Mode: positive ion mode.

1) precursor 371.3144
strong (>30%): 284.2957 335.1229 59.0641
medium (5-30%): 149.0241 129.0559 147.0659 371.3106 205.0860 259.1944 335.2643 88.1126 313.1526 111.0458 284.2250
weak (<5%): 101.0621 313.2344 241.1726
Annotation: Ion C22H43O4+, likely [M+H]+ of C22H42O4; structure open. Some main peaks are unassigned, so the spectrum may be mixed. RT = 3.3 min

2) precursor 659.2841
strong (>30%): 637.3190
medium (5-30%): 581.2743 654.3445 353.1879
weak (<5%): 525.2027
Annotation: Best ion formula, uncertain: C33H50NaO8P2+. Some main peaks are unassigned, so the spectrum may be mixed. RT = 3.3 min

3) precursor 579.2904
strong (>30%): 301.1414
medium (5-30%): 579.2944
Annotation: Ion formula C32H44NaO8+; adduct and structure open. A better scan would help confirm this. RT = 3.4 min.
Annotated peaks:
  301.1414 C16H22NaO4+
  579.2944 precursor

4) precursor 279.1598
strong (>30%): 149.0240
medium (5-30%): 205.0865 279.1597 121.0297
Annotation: Ion C16H23O4+, likely [M+H]+ of C16H22O4; structure open. Likely class: Benzene and substituted derivatives. RT = 3.4 min.
Annotated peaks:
  121.0297 C7H5O2+
  149.0240 C8H5O3+
  205.0865 C12H13O3+ loss of C4H10O
  279.1597 precursor
Ranked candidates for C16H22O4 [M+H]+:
  Dibutyl phthalate, CCCCOC(=O)c1ccccc1C(=O)OCCCC, p=0.36
  Octyl hydrogen phthalate, CCCCCCCCOC(=O)c1ccccc1C(=O)O, p=0.06
  Diisobutyl phthalate, CC(C)COC(=O)c1ccccc1C(=O)OCC(C)C, p=0.06
  none of these, p=0.52

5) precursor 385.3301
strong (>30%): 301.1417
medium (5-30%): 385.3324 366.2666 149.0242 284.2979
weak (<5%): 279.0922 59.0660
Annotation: Best ion formula, uncertain: C23H45O4+. Another ion of the same compound would help confirm this. Some main peaks are unassigned, so the spectrum may be mixed. RT = 3.4 min

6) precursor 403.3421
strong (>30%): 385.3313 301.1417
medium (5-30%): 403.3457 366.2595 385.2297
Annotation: Ion C23H47O5+, likely [M+H]+ of C23H46O5; structure open. A better scan would help confirm this. RT = 3.4 min.
Annotated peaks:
  385.3313 C23H45O4+ loss of H2O
  403.3457 precursor
Ranked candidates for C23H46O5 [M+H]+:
  [3-hydroxy-2,2-bis(hydroxymethyl)propyl] octadecanoate, CCCCCCCCCCCCCCCCCC(=O)OCC(CO)(CO)CO, p=0.13
  CC(CCC(C(=O)OCC(CO)(CO)CO)C(C)CC(C)(C)C)CC(C)(C)C, p=0.03
  none of these, p=0.84

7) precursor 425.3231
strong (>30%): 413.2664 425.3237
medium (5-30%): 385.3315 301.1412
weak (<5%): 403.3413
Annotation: Ion formula C23H46NaO5+; adduct and structure open. Another ion of the same compound would help confirm this. Some main peaks are unassigned, so the spectrum may be mixed. RT = 3.4 min

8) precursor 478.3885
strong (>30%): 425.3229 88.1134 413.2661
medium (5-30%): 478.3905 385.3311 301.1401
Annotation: Best ion formula, uncertain: C29H52NO4+. A better scan would help confirm this. Some main peaks are unassigned, so the spectrum may be mixed. RT = 3.4 min

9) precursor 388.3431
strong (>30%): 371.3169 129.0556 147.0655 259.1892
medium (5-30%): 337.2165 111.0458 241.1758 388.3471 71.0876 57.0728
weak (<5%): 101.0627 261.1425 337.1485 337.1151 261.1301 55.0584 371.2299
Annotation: [M+NH4]+ of C22H42O4; best candidate, uncertain: Di(2-ethylhexyl) adipate, CCCCC(CC)COC(=O)CCCCC(=O)OCC(CC)CCCC. Likely class: Fatty Acyls. A better scan would help confirm this. RT = 3.4 min.
Annotated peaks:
  129.0556 C6H9O3+
  147.0655 C6H11O4+
  371.3169 C22H43O4+ loss of NH3
  388.3471 precursor
Ranked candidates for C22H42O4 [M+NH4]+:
  Di(2-ethylhexyl) adipate, CCCCC(CC)COC(=O)CCCCC(=O)OCC(CC)CCCC, p=0.53
  Dioctyl adipate, CCCCCCCCOC(=O)CCCCC(=O)OCCCCCCCC, p=0.13
  none of these, p=0.34

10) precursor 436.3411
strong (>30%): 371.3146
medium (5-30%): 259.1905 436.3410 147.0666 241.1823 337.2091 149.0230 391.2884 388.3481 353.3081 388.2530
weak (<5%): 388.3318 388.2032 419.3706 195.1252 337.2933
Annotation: Best ion formula, uncertain: C26H46NO4+. RT = 3.4 min.
Annotated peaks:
  147.0666 C6H11O4+
  149.0230 C8H5O3+
  259.1905 C14H27O4+
  353.3081 C22H41O3+ loss of C4H5NO
  371.3146 C22H43O4+ loss of C4H3N
  436.3410 precursor

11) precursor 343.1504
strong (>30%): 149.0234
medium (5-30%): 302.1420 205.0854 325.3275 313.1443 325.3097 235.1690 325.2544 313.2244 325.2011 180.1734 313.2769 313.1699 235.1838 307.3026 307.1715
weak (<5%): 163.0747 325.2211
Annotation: Best ion formula, uncertain: C18H24NaO5+. RT = 3.5 min.
Annotated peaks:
  149.0234 C8H5O3+

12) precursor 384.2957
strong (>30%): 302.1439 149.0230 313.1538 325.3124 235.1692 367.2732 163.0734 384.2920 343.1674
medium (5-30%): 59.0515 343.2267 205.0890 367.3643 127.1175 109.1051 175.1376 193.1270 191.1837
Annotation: Unknown. RT = 3.5 min

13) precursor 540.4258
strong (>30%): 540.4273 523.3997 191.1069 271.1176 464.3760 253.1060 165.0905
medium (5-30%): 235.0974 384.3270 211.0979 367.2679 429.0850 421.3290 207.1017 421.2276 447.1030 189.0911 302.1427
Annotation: Best ion formula, uncertain: C31H58NO6+. RT = 3.5 min.
Annotated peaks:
  165.0905 C10H13O2+
  189.0911 C12H13O2+
  191.1069 C12H15O2+
  207.1017 C12H15O3+
  211.0979 C11H15O4+
  235.0974 C13H15O4+
  271.1176 C13H19O6+
  464.3760 C28H50NO4+ loss of C3H8O2
  523.3997 C31H55O6+ loss of NH3
  540.4273 precursor

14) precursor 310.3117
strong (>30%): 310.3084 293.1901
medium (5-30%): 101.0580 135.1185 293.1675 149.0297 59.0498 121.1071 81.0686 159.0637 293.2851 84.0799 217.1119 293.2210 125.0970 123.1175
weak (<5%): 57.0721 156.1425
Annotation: Small ions: 125.0970 C8H13O+, 123.1175 C9H15+, 59.0498 C3H7O+. RT = 3.6 min

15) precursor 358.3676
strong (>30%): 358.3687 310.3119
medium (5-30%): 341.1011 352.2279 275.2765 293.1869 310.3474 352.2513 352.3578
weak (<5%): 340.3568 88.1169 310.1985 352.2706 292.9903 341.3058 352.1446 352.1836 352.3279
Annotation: Best ion formula, uncertain: C22H48NO2+. RT = 3.6 min

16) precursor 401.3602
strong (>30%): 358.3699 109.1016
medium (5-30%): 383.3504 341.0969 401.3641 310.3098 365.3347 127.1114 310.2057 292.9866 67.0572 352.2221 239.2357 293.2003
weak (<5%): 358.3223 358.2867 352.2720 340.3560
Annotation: Precursor loses H2O to 383.3504. Small ions: 109.1016 C8H13+. RT = 3.6 min

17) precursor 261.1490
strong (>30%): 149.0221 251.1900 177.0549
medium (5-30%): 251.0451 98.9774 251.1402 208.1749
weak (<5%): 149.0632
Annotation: Best ion formula, uncertain: C16H21O3+. A better scan would help confirm this. RT = 3.6 min

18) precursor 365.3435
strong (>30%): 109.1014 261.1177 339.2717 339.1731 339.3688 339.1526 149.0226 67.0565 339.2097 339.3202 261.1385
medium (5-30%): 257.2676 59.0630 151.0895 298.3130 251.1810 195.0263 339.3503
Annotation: Small ions: 109.1014 C8H13+. RT = 3.6 min

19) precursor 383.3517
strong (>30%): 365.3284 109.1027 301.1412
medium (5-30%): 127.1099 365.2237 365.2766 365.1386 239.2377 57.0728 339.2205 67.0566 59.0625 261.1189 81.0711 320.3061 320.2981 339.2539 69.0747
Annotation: Best ion formula, uncertain: C24H47O3+. RT = 3.6 min

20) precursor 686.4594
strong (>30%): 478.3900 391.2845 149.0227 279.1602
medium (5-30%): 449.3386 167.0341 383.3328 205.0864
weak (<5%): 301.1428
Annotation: Best ion formula, uncertain: C40H64NO8+. Another ion of the same compound would help confirm this. RT = 3.6 min.
Annotated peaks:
  167.0341 C8H7O4+
  205.0864 C12H13O3+
  279.1602 C16H23O4+
  301.1428 C18H21O4+
  383.3328 C27H43O+
  391.2845 C24H39O4+
  478.3900 C29H52NO4+

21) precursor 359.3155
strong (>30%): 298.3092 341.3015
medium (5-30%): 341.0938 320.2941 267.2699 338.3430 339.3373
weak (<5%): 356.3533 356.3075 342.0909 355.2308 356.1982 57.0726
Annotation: Ion formula C21H43O4+; adduct and structure open. A better scan would help confirm this. RT = 3.7 min

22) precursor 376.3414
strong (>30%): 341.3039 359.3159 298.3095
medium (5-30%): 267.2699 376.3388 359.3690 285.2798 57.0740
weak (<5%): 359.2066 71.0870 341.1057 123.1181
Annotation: Best ion formula, uncertain: C21H46NO4+. A better scan would help confirm this. RT = 3.7 min

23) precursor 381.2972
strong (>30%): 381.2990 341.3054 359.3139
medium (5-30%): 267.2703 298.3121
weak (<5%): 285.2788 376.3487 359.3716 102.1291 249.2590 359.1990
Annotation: Tentatively the lipid MG 18:0 (C21H42O4, [M+Na]+). Another ion of the same compound would help confirm this. RT = 3.7 min.
Annotated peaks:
  267.2703 C18H35O+
  285.2788 C18H37O2+ loss of C3H5NaO2
  341.3054 C21H41O3+ loss of HNaO
  381.2990 precursor

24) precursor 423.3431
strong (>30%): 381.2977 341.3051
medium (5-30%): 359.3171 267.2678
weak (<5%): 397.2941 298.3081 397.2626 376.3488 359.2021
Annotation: Best ion formula, uncertain: C24H48NaO4+. RT = 3.7 min.
Annotated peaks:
  267.2678 C18H35O+
  341.3051 C21H41O3+ loss of C3H7NaO
  359.3171 C21H43O4+ loss of C3H5Na
  381.2977 C21H42NaO4+ loss of C3H6

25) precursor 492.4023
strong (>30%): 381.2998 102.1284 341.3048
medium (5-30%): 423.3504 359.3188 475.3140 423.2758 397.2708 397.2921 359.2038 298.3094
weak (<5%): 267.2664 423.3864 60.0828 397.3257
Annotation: Best ion formula, uncertain: C30H54NO4+. RT = 3.7 min.
Annotated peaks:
  102.1284 C6H16N+
  341.3048 C21H41O3+
  381.2998 C23H41O4+

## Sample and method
Organism or sample type: Mus musculus
Genotype: ABCA1/ABCG1 double knockout, macrophage specific (LysM Cre)
Material: retinal tissue
Sex: female
Method: QTOF positive mode
Time: 1 year old
Study: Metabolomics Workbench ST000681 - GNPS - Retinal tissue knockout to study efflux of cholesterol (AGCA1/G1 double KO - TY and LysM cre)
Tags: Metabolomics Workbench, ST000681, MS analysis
